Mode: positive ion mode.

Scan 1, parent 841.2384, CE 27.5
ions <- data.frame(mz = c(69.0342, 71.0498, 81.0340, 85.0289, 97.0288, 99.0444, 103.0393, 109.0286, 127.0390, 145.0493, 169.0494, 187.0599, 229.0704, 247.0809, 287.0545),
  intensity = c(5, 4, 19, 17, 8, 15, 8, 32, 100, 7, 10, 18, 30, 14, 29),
  ion = c("C4H5O+", "C4H7O+", "C5H5O+", "C4H5O2+", "C5H5O2+", "C5H7O2+", "C4H7O3+", "C6H5O2+", "C6H7O3+", "C6H9O4+", "C8H9O4+", "C8H11O5+", "C10H13O6+", "C10H15O7+", "C15H11O6+"))
Annotation?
Tentative composition C37H45O22+.

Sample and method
Organism listed for the study: Aconitum carmichaelii
MS platform: Q Exactive
Title: Reference metabolome of Aconitum carmichaelii, several tissues, redundant spectra removed
